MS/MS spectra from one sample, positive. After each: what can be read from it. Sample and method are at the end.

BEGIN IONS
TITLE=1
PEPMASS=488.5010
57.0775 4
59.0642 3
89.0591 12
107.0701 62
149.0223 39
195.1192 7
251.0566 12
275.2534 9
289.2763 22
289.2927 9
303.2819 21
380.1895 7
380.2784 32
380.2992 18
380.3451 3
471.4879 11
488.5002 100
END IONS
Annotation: Low-mass fragments fit 107.0701 C4H11O3+, 89.0591 C4H9O2+. Possible markers: 89.0591 (polyethylene glycol unit). No confident formula. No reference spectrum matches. RT 8.0 min.

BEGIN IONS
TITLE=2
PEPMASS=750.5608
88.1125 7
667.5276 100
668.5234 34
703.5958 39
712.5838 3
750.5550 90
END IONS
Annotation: Low-mass fragments fit 88.1125 C5H14N+. Formula candidates: C40H81NO9P+ 0.20. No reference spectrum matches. RT 8.0 min.

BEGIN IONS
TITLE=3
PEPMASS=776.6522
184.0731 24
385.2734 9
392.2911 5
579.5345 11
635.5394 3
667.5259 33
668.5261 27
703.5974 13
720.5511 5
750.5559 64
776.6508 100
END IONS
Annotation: Best ion formula, uncertain: C44H91NO7P+. RT 8.0 min.

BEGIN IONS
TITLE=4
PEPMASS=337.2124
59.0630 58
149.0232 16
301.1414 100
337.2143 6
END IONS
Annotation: Likely metal adduct ion. RT 8.1 min.

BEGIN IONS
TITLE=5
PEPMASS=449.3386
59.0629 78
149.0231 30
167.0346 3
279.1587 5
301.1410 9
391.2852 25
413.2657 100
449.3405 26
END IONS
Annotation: Best ion formula, uncertain: C31H45O2+. Possibly formed in the source. Some main peaks are unassigned, so the spectrum may be mixed. RT 8.1 min.

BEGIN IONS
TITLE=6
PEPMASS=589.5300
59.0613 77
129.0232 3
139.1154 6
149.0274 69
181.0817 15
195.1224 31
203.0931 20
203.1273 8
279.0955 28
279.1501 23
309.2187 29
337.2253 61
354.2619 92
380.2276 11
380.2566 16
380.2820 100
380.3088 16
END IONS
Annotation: Composition C37H69N2O3+; not identified further. Another ion of the same compound would help confirm this. Some main peaks are unassigned, so the spectrum may be mixed. RT 8.2 min.

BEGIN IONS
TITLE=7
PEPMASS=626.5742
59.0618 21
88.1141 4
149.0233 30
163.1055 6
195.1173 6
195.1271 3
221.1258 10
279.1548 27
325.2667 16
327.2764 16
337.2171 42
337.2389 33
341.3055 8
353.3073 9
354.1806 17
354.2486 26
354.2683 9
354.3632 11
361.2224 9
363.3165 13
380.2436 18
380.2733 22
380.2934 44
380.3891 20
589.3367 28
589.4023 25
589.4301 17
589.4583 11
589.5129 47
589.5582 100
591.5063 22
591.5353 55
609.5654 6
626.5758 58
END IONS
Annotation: Best ion formula, uncertain: C38H76NO5+. RT 8.2 min.

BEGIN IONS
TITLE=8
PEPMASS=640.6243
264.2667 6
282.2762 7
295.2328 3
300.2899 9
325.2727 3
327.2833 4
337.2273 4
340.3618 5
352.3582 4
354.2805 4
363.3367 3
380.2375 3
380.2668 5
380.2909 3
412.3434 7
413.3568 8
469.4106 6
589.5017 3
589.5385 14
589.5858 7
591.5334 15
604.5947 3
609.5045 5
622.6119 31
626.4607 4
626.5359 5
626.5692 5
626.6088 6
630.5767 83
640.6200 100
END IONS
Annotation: Ion C40H82NO4+, likely [M+H]+ of C40H81NO4; structure open. RT 8.2 min.

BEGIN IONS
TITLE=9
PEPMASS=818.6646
184.0726 20 C5H15NO4P+
579.5342 100 C37H71O4+
607.3873 4
640.6174 4
663.4544 13
680.6936 3
694.5385 22 C37H77NO8P+
760.5818 10 C42H83NO8P+
818.6659 73 precursor
END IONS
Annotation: Best ion formula, uncertain: C46H93NO8P+. RT 8.2 min.

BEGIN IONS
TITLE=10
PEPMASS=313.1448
59.0629 5
65.0377 7 C5H5+
91.0552 77 C7H7+
121.0262 5
149.0228 100 C8H5O3+
205.0741 4
205.0851 13 C12H13O3+
END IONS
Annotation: Likely Benzyl butyl phthalate, CCCCOC(=O)c1ccccc1C(=O)OCc1ccccc1 or a close isomer (C19H20O4, [M+H]+). Class: Benzene and substituted derivatives. RT 8.2 min.
Candidates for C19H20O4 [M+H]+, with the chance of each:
- Benzyl butyl phthalate, CCCCOC(=O)c1ccccc1C(=O)OCc1ccccc1 0.45
- other 0.55

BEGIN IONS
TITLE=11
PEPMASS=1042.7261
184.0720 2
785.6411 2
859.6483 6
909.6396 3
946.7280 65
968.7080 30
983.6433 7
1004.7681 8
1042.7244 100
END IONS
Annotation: Composition C62H102NNaO8P+; not identified further. This scan alone may not settle the call. RT 8.2 min.

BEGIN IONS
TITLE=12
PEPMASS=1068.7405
863.6912 1
885.6730 14
1009.6658 21 C61H95NaO8P+
1010.6719 1
1046.7615 4
1047.7659 2
1048.7676 1
1058.7476 1
1065.3241 2
1068.7386 100 precursor
END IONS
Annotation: Ion C64H104NNaO8P+, likely [M+Na]+ of C64H104NO8P; structure open. RT 8.2 min.

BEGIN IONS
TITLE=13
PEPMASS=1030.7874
184.0737 5 C5H15NO4P+
282.2797 48 C18H36NO+
310.3105 5 C20H40NO+
623.5041 7
651.5356 78
972.7465 89 C58H103NO8P+
1030.7894 100 precursor
END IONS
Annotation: Best ion formula, uncertain: C61H109NO9P+. RT 8.3 min.

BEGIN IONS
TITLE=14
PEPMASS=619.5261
313.2740 15 C19H37O3+
341.3029 17 C21H41O3+
579.5354 100
614.5719 10
619.5301 62 precursor
END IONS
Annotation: Best ion formula, uncertain: C37H72NaO5+. RT 8.4 min.

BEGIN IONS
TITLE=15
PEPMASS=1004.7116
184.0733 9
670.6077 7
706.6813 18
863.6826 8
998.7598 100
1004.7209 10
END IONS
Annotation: Best ion formula, uncertain: C61H99NO8P+. This scan alone may not settle the call. Some main peaks are unassigned, so the spectrum may be mixed. RT 8.4 min.

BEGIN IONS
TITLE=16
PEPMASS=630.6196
252.2691 4 C17H34N+
264.2682 53 C18H34N+
265.2711 6
282.2785 7 C18H36NO+
586.5905 2
587.5915 2
604.6014 33 C40H78NO2+
605.3119 7
605.5330 5
605.6000 37
612.6013 7
630.6165 100 precursor
END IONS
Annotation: Composition C42H80NO2+; not identified further. This scan alone may not settle the call. RT 8.4 min.

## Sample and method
Sample origin: Mus musculus
Material: retinal tissue
Time: 1 year old
Genotype: Abca1/Abcg1 double knockout, cone specific
Project: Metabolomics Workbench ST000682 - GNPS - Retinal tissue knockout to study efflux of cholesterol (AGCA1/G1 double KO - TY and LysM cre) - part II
